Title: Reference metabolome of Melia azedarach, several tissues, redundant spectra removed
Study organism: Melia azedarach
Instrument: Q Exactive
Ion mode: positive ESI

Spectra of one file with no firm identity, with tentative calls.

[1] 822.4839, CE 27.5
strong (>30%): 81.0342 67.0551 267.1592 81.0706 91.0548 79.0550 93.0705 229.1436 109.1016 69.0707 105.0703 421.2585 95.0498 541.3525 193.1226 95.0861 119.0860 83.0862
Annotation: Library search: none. No formula scored well. By mass alone: 119.0860 C9H11+, 109.1016 C8H13+, 105.0703 C8H9+, 95.0861 C7H11+, 95.0498 C6H7O+, 93.0705 C7H9+, 91.0548 C7H7+, 83.0862 C6H11+, 81.0706 C6H9+, 81.0342 C5H5O+, 79.0550 C6H7+. Possible markers: 91.0548 (benzyl or tropylium).

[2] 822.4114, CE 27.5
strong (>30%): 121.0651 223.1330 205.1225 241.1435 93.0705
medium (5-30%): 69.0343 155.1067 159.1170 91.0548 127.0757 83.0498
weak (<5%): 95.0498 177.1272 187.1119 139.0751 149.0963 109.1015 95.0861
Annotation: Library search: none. No formula scored well. By mass alone: 159.1170 C12H15+, 155.1067 C9H15O2+, 127.0757 C7H11O2+, 121.0651 C8H9O+, 93.0705 C7H9+, 91.0548 C7H7+, 83.0498 C5H7O+.

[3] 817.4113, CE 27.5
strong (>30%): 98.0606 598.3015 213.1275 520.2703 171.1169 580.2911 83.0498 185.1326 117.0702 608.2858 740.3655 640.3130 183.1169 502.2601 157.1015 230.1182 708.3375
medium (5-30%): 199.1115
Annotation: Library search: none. No formula scored well. By mass alone: 171.1169 C13H15+, 157.1015 C12H13+, 117.0702 C9H9+, 98.0606 C5H8NO+, 83.0498 C5H7O+.

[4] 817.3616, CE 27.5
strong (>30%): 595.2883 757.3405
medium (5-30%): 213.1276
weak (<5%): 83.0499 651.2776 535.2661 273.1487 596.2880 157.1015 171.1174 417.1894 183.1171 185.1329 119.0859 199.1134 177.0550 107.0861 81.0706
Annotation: Tentative composition C40H58NaO16+. (p = 0.84).
Peak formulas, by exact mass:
- 757.3405: C38H54NaO14+ (loss of C2H4O2)
- 595.2883: C32H44NaO9+
- 213.1276: C15H17O+
- 83.0499: C5H7O+

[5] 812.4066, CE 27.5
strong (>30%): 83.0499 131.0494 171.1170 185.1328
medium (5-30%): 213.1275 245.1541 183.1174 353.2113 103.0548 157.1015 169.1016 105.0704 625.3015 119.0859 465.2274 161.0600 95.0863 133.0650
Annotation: Tentative composition C40H62NO16+. (p = 0.77).
Peak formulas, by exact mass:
- 353.2113: C23H29O3+
- 245.1541: C16H21O2+
- 213.1275: C15H17O+
- 185.1328: C14H17+
- 183.1174: C14H15+
- 171.1170: C13H15+
- 169.1016: C13H13+
- 161.0600: C10H9O2+
- 157.1015: C12H13+
- 133.0650: C9H9O+
- 131.0494: C9H7O+
- 119.0859: C9H11+
- 105.0704: C8H9+
- 103.0548: C8H7+
- 95.0863: C7H11+
- 83.0499: C5H7O+

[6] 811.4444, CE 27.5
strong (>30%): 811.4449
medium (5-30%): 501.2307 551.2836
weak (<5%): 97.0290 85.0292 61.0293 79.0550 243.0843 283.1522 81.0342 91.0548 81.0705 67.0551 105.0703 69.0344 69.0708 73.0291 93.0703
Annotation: Tentative composition C40H68NaO15+. (p = 0.56).
Peak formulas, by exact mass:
- 811.4449: C40H68NaO15+ precursor
- 551.2836: C27H44NaO10+
- 501.2307: C22H38NaO11+
- 283.1522: C13H24NaO5+
- 243.0843: C9H16NaO6+
- 105.0703: C8H9+
- 97.0290: C5H5O2+
- 93.0703: C7H9+
- 91.0548: C7H7+
- 85.0292: C4H5O2+
- 81.0705: C6H9+
- 81.0342: C5H5O+
- 79.0550: C6H7+
- 73.0291: C3H5O2+
- 69.0708: C5H9+
- 69.0344: C4H5O+
- 67.0551: C5H7+
- 61.0293: C2H5O2+

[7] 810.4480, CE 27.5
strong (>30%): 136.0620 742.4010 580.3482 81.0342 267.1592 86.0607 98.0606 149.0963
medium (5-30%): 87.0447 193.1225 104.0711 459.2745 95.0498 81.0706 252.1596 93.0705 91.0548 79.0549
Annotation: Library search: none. No formula scored well. By mass alone: 149.0963 C10H13O+, 136.0620 C5H6N5+, 104.0711 C4H10NO2+, 98.0606 C5H8NO+, 95.0498 C6H7O+, 93.0705 C7H9+, 91.0548 C7H7+, 87.0447 C4H7O2+, 86.0607 C4H8NO+, 81.0706 C6H9+, 81.0342 C5H5O+, 79.0549 C6H7+. Possible markers: 136.0620 (protonated adenine), 91.0548 (benzyl or tropylium).

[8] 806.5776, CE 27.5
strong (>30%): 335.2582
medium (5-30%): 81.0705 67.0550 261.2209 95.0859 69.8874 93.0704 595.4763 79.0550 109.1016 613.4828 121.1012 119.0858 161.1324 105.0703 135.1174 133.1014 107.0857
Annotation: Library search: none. No formula scored well. By mass alone: 161.1324 C12H17+, 135.1174 C10H15+, 133.1014 C10H13+, 121.1012 C9H13+, 119.0858 C9H11+, 109.1016 C8H13+, 107.0857 C8H11+, 105.0703 C8H9+, 95.0859 C7H11+, 93.0704 C7H9+, 81.0705 C6H9+, 79.0550 C6H7+.

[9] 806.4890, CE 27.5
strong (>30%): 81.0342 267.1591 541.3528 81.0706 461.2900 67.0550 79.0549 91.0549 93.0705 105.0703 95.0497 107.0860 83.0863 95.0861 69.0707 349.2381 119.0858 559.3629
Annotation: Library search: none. No formula scored well. By mass alone: 119.0858 C9H11+, 107.0860 C8H11+, 105.0703 C8H9+, 95.0861 C7H11+, 95.0497 C6H7O+, 93.0705 C7H9+, 91.0549 C7H7+, 83.0863 C6H11+, 81.0706 C6H9+, 81.0342 C5H5O+, 79.0549 C6H7+. Possible markers: 91.0549 (benzyl or tropylium).

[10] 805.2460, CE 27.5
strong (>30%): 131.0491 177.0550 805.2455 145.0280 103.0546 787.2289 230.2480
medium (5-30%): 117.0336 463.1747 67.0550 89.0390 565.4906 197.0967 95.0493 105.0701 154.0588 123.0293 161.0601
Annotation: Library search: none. No formula scored well. By mass alone: 131.0491 C9H7O+, 105.0701 C8H9+, 103.0546 C8H7+, 95.0493 C6H7O+, 89.0390 C7H5+.

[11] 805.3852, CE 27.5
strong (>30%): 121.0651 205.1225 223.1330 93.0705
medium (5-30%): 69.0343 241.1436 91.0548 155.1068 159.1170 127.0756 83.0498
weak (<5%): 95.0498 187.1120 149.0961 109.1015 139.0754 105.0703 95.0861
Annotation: Tentative composition C38H61O18+. (p = 0.71).
Peak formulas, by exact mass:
- 241.1436: C13H21O4+
- 223.1330: C13H19O3+
- 205.1225: C13H17O2+
- 187.1120: C13H15O+
- 159.1170: C12H15+
- 155.1068: C9H15O2+
- 127.0756: C7H11O2+
- 121.0651: C8H9O+
- 95.0498: C6H7O+
- 93.0705: C7H9+
- 91.0548: C7H7+
- 83.0498: C5H7O+
- 69.0343: C4H5O+

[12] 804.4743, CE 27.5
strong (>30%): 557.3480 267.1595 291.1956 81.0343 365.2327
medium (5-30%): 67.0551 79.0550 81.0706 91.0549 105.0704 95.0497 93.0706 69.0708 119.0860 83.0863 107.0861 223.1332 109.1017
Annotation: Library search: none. No formula scored well. By mass alone: 119.0860 C9H11+, 109.1017 C8H13+, 107.0861 C8H11+, 105.0704 C8H9+, 95.0497 C6H7O+, 93.0706 C7H9+, 91.0549 C7H7+, 83.0863 C6H11+, 81.0706 C6H9+, 81.0343 C5H5O+. Possible markers: 91.0549 (benzyl or tropylium).

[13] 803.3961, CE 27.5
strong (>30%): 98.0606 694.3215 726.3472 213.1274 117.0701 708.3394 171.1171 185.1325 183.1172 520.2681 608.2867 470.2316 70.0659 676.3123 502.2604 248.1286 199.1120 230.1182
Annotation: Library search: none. No formula scored well. By mass alone: 171.1171 C13H15+, 117.0701 C9H9+, 98.0606 C5H8NO+.

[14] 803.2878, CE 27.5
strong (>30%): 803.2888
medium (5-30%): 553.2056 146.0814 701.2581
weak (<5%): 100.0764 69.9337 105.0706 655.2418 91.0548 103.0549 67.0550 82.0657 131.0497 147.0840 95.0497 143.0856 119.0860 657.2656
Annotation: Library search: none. No formula scored well. By mass alone: 146.0814 C6H12NO3+, 143.0856 C11H11+, 119.0860 C9H11+, 105.0706 C8H9+, 103.0549 C8H7+, 100.0764 C5H10NO+, 95.0497 C6H7O+, 91.0548 C7H7+, 82.0657 C5H8N+.

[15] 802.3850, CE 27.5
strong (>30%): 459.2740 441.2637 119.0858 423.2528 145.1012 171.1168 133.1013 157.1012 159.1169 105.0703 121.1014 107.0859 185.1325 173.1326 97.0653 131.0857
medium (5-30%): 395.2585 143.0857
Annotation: Tentative composition C38H60NO17+. (p = 0.81).
Peak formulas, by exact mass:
- 459.2740: C27H39O6+
- 441.2637: C27H37O5+
- 423.2528: C27H35O4+
- 395.2585: C26H35O3+
- 185.1325: C14H17+
- 173.1326: C13H17+
- 171.1168: C13H15+
- 159.1169: C12H15+
- 157.1012: C12H13+
- 145.1012: C11H13+
- 143.0857: C11H11+
- 133.1013: C10H13+
- 131.0857: C10H11+
- 121.1014: C9H13+
- 119.0858: C9H11+
- 107.0859: C8H11+
- 105.0703: C8H9+
- 97.0653: C6H9O+
